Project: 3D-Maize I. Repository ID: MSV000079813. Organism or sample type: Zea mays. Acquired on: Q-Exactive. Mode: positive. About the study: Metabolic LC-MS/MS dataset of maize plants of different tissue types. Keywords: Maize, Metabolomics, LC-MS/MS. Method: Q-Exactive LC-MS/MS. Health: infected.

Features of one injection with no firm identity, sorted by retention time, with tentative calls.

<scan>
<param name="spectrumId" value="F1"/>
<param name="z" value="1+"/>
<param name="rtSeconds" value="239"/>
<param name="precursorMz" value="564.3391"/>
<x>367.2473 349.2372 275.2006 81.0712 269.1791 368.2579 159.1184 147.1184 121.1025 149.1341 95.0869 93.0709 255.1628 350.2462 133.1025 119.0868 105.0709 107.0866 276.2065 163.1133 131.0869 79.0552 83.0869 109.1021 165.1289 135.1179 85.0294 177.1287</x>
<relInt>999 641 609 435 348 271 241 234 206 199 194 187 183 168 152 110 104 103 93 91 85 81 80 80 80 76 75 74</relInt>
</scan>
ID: Tentative composition C27H50NO11+. Another ion of the same compound would help confirm this. Confidence 0.54.
Peak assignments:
368.2579 C24H34NO2+
367.2473 C21H35O5+
350.2462 C21H34O4+•
275.2006 C18H27O2+
269.1791 C18H23NO+•
255.1628 C17H21NO+•
177.1287 C12H17O+
135.1179 C10H15+
133.1025 C10H13+
109.1021 C8H13+
107.0866 C8H11+
105.0709 C8H9+
93.0709 C7H9+
85.0294 C4H5O2+
79.0552 C6H7+

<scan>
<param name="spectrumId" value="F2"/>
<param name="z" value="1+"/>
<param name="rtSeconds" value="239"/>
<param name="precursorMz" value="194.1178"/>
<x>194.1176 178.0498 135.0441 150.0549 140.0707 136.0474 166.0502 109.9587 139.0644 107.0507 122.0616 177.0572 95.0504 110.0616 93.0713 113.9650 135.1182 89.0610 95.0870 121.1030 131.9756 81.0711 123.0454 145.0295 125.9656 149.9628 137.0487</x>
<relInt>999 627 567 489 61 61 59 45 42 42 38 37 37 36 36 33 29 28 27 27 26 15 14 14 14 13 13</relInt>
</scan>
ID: Ion formula C11H16NO2+; adduct and structure open. Confidence 0.98.
Peak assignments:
194.1176 C11H16NO2+ precursor
150.0549 C8H8NO2+ loss of C3H8
140.0707 C7H10NO2+ loss of C4H6
135.0441 C8H7O2+ loss of C3H9N

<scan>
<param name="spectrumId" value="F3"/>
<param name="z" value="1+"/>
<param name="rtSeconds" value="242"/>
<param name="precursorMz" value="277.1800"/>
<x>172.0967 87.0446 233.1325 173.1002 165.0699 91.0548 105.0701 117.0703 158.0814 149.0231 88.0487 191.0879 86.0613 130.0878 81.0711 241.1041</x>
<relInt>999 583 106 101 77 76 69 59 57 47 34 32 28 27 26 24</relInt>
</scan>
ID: Tentative composition C17H25O3+. The call may need more than this one scan. Some main peaks are unassigned, so the spectrum may be mixed.

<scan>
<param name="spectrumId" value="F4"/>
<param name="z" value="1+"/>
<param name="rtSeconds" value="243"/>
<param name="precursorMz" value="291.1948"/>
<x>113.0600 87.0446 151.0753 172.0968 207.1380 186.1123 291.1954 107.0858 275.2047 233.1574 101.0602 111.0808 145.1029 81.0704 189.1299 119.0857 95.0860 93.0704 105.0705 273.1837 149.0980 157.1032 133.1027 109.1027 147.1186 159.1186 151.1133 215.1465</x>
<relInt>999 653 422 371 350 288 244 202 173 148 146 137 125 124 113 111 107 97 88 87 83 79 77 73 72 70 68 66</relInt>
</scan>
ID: Tentative composition C18H27O3+. Confidence 0.70.
Peak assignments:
291.1954 C18H27O3+ precursor
207.1380 C13H19O2+ loss of C5H8O
151.0753 C9H11O2+
119.0857 C9H11+
113.0600 C6H9O2+
111.0808 C7H11O+
107.0858 C8H11+
105.0705 C8H9+
101.0602 C5H9O2+
95.0860 C7H11+
93.0704 C7H9+
87.0446 C4H7O2+
81.0704 C6H9+

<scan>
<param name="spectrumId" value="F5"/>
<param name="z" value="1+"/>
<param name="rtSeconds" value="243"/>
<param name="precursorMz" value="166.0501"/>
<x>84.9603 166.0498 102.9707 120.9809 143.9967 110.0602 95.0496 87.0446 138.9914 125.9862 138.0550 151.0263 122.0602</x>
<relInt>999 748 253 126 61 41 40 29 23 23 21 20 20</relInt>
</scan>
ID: Reads as calcium adduct ion (CaC2H12N3O3+). Confidence 0.59.

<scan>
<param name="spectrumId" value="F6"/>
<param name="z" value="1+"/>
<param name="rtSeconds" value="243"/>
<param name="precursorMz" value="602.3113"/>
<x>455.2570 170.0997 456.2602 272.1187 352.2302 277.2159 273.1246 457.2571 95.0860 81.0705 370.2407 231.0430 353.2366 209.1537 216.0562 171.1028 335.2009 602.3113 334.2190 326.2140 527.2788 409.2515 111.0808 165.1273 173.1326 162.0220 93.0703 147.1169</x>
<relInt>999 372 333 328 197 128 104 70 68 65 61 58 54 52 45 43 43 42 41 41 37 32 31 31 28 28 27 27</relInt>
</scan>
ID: Tentative composition C28H48N3O9S+. Class: Carboxylic acids and derivatives. Another ion of the same compound would help confirm this. Confidence 0.82.
Peak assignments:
602.3113 C28H48N3O9S+ precursor
370.2407 C20H36NO3S+
353.2366 C17H37O5S+
352.2302 C20H34NO2S+
335.2009 C15H31N2O4S+
277.2159 C18H29O2+
272.1187 C18H14N3+
209.1537 C13H21O2+
170.0997 C9H16NS+
95.0860 C7H11+
81.0705 C6H9+

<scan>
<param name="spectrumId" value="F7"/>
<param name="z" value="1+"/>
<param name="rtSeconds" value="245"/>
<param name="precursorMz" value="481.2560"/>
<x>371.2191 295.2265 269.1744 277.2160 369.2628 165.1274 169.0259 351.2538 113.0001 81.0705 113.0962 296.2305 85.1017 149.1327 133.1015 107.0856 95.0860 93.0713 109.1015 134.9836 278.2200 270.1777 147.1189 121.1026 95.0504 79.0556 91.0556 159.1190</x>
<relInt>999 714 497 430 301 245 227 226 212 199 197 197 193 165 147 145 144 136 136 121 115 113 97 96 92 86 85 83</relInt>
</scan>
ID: Ranked ion formulas (unconfirmed): C22H42O9P+ 0.69. Top candidate: [M+H]+ of C22H41O9P. If C22H42O9P+: fragments: 371.2191 C16H36O7P+, 369.2628 C21H37O5+, 351.2538 C21H35O4+, 295.2265 C18H31O3+, 277.2160 C18H29O2+, 269.1744 C15H25O4+, 169.0259 C4H10O5P+, 165.1274 C11H17O+, 149.1327 C11H17+, 134.9836 C3H4O4P+, 133.1015 C10H13+, 113.0962 C7H13O+, 113.0001 CH6O4P+, 109.1015 C8H13+, 107.0856 C8H11+, 95.0860 C7H11+, 85.1017 C6H13+, 81.0705 C6H9+.

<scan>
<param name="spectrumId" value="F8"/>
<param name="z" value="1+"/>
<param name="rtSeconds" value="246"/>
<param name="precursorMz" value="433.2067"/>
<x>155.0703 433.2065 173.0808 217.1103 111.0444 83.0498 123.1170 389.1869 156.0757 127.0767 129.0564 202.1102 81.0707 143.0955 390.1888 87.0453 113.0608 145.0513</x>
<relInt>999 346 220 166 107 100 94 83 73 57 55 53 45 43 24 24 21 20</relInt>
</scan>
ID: [M+H]+ of C20H32O10; best candidate, uncertain: 1,4,7,14,17,20-hexaoxacyclohexacosane-8,13,21,26-tetrone, O=C1CCCCC(=O)OCCOCCOC(=O)CCCCC(=O)OCCOCCO1. Class: Carboxylic acids and derivatives. Confidence 0.65.
Peak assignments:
433.2065 C20H33O10+ precursor
173.0808 C8H13O4+
155.0703 C8H11O3+
123.1170 C9H15+
111.0444 C6H7O2+
83.0498 C5H7O+
81.0707 C6H9+
Chance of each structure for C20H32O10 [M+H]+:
1,4,7,14,17,20-hexaoxacyclohexacosane-8,13,21,26-tetrone, O=C1CCCCC(=O)OCCOCCOC(=O)CCCCC(=O)OCCOCCO1 (0.65)
not listed (0.35)

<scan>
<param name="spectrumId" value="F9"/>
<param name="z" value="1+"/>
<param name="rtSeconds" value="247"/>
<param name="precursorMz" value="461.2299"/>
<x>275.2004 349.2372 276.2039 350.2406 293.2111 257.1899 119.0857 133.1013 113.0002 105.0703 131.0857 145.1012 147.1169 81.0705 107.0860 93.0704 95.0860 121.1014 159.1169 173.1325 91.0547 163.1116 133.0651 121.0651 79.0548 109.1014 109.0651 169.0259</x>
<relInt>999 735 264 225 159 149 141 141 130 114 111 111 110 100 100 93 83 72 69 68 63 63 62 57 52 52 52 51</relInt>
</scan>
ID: Low-mass fragments fit 173.1325 C13H17+, 159.1169 C12H15+, 147.1169 C11H15+, 145.1012 C11H13+, 133.1013 C10H13+, 131.0857 C10H11+, 121.1014 C9H13+, 121.0651 C8H9O+, 119.0857 C9H11+, 109.1014 C8H13+, 109.0651 C7H9O+, 107.0860 C8H11+, 105.0703 C8H9+, 95.0860 C7H11+, 93.0704 C7H9+, 91.0547 C7H7+, 81.0705 C6H9+, 79.0548 C6H7+.

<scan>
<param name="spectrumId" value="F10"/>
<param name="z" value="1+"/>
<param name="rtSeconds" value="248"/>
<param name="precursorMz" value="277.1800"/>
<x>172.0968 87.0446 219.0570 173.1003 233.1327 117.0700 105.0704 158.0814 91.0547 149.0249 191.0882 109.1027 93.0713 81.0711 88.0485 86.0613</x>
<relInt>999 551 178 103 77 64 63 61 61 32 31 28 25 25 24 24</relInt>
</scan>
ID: Tentative composition C17H25O3+. The call may need more than this one scan. Some main peaks are unassigned, so the spectrum may be mixed.

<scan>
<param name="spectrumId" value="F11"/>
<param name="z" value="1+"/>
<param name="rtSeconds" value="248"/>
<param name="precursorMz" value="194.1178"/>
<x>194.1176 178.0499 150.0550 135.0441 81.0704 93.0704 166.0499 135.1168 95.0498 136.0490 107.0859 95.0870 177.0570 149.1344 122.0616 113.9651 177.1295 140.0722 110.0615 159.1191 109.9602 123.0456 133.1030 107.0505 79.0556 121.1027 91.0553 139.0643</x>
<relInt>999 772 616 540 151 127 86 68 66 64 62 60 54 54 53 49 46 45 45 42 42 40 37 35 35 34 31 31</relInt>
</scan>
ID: Ion formula C11H16NO2+; adduct and structure open. Confidence 0.97.
Peak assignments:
194.1176 C11H16NO2+ precursor
150.0550 C8H8NO2+ loss of C3H8
135.1168 C10H15+ loss of CHNO2
135.0441 C8H7O2+ loss of C3H9N
107.0859 C8H11+ loss of C3H5NO2
95.0498 C6H7O+ loss of C5H9NO
93.0704 C7H9+
91.0553 C7H7+
81.0704 C6H9+

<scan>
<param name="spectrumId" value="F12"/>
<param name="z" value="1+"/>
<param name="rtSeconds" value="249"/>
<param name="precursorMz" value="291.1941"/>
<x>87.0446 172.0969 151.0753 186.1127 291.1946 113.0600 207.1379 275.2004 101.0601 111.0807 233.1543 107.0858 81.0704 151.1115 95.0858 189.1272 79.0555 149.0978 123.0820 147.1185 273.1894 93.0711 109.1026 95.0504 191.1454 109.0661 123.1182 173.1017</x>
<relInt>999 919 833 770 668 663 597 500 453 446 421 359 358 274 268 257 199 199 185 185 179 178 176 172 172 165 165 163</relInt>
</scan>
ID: Tentative composition C18H27O3+. Confidence 0.80.
Peak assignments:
291.1946 C18H27O3+ precursor
233.1543 C15H21O2+ loss of C3H6O
207.1379 C13H19O2+ loss of C5H8O
189.1272 C13H17O+
151.1115 C10H15O+
151.0753 C9H11O2+
113.0600 C6H9O2+
111.0807 C7H11O+
107.0858 C8H11+
101.0601 C5H9O2+
95.0858 C7H11+
87.0446 C4H7O2+
81.0704 C6H9+

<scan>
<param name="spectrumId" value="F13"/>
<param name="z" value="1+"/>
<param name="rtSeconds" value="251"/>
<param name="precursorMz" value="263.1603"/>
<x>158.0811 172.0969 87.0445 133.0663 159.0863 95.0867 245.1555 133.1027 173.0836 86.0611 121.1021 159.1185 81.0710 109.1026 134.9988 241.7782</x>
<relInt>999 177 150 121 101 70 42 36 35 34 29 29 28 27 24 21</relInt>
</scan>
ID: Tentative composition C11H23N2O5+. This scan alone may not settle the call. Confidence 0.78.
Peak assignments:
172.0969 C8H14NO3+ loss of C3H9NO2
158.0811 C7H12NO3+
95.0867 C7H11+
87.0445 C4H7O2+

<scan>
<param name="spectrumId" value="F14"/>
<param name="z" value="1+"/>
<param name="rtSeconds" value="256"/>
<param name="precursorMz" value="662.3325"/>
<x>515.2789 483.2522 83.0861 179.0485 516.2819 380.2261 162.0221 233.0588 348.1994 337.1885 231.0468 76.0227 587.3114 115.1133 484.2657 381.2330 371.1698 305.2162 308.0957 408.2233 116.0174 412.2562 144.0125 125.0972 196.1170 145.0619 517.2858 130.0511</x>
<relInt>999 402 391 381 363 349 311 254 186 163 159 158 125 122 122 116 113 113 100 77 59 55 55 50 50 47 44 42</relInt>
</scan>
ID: Tentative composition C30H52N3O11S+. This scan alone may not settle the call. Confidence 0.71.
Peak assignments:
515.2789 C25H43N2O7S+
483.2522 C24H39N2O6S+
412.2562 C18H38NO9+
408.2233 C18H34NO9+
381.2330 C18H37O6S+
380.2261 C21H34NO3S+
348.1994 C20H30NO2S+
337.1885 C18H27NO5+•
308.0957 C15H18NO4S+
305.2162 C16H33O3S+
231.0468 C4H11N2O9+
179.0485 C5H11N2O3S+
162.0221 C5H8NO3S+
145.0619 C5H9N2O3+
144.0125 C5H6NO2S+
130.0511 C5H8NO3+
125.0972 C8H13O+
116.0174 C4H6NOS+
83.0861 C6H11+

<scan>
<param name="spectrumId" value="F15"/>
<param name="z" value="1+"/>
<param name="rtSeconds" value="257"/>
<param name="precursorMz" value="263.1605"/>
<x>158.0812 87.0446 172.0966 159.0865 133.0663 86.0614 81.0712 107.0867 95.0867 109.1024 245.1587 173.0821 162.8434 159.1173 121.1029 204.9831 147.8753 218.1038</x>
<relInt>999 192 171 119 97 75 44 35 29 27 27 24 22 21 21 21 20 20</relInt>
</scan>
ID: Tentative composition C11H23N2O5+. This scan alone may not settle the call. Confidence 0.78.
Peak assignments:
172.0966 C8H14NO3+ loss of C3H9NO2
158.0812 C7H12NO3+
87.0446 C4H7O2+

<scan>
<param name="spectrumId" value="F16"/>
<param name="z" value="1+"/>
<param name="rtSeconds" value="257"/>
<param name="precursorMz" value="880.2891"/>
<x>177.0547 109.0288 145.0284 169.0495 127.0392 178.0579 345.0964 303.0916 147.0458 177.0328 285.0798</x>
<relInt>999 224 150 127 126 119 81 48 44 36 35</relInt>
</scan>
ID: [M+NH4]+ of C40H46O21; a weak lead is COc1cc(C=CC(=O)OCC2OC(COC(C)=O)(OC3OC(COC(C)=O)C(O)C(OC(C)=O)C3OC(C)=O)C(OC(=O)C=Cc3ccc(O)c(OC)c3)C2O)ccc1O or something close to it. Confidence 0.53.
Peak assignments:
345.0964 C18H17O7+
303.0916 C9H19O11+
177.0547 C10H9O3+
169.0495 C8H9O4+
145.0284 C9H5O2+
127.0392 C6H7O3+
109.0288 C6H5O2+
Chance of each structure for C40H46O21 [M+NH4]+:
COc1cc(C=CC(=O)OCC2OC(COC(C)=O)(OC3OC(COC(C)=O)C(OC(C)=O)C(O)C3OC(C)=O)C(OC(=O)C=Cc3ccc(O)c(OC)c3)C2O)ccc1O (0.30)
COc1cc(C=CC(=O)OCC2OC(COC(C)=O)(OC3OC(COC(C)=O)C(O)C(OC(C)=O)C3OC(C)=O)C(OC(=O)C=Cc3ccc(O)c(OC)c3)C2O)ccc1O (0.19)
COc1cc(C=CC(=O)OCC2OC(COC(C)=O)(OC3OC(COC(C)=O)C(OC(C)=O)C(OC(C)=O)C3O)C(OC(=O)C=Cc3ccc(O)c(OC)c3)C2O)ccc1O (0.09)
not listed (0.42)

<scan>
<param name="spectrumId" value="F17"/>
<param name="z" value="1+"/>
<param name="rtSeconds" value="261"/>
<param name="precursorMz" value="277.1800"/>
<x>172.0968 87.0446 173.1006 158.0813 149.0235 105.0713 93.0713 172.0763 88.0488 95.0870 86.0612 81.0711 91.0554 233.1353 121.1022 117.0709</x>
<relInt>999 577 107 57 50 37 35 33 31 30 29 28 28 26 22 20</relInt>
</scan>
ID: Tentative composition C17H25O3+. This scan alone may not settle the call. Some main peaks are unassigned, so the spectrum may be mixed.

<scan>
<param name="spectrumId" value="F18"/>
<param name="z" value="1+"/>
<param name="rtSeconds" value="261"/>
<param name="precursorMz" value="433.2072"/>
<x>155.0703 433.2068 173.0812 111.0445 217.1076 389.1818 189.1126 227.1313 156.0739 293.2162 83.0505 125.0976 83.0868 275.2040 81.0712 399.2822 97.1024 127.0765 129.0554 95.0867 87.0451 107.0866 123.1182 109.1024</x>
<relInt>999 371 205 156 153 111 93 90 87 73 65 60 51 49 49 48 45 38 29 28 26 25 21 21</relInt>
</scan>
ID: [M+H]+ of C20H32O10; best candidate, uncertain: 1,4,7,14,17,20-hexaoxacyclohexacosane-8,13,21,26-tetrone, O=C1CCCCC(=O)OCCOCCOC(=O)CCCCC(=O)OCCOCCO1. Confidence 0.63.
Peak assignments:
433.2068 C20H33O10+ precursor
389.1818 C18H29O9+ loss of C2H4O
217.1076 C10H17O5+
189.1126 C9H17O4+
173.0812 C8H13O4+
155.0703 C8H11O3+
111.0445 C6H7O2+
Chance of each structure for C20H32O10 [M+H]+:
1,4,7,14,17,20-hexaoxacyclohexacosane-8,13,21,26-tetrone, O=C1CCCCC(=O)OCCOCCOC(=O)CCCCC(=O)OCCOCCO1 (0.63)
not listed (0.37)

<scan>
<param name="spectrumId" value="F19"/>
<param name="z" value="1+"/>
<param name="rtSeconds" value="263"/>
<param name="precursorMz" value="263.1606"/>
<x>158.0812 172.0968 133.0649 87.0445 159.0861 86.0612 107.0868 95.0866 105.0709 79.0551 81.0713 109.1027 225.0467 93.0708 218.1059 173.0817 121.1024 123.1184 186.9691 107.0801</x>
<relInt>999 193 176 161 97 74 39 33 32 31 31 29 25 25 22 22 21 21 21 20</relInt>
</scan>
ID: Tentative composition C11H23N2O5+. This scan alone may not settle the call. Confidence 0.76.
Peak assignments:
172.0968 C8H14NO3+ loss of C3H9NO2
158.0812 C7H12NO3+
133.0649 C9H9O+
87.0445 C4H7O2+
86.0612 C4H8NO+
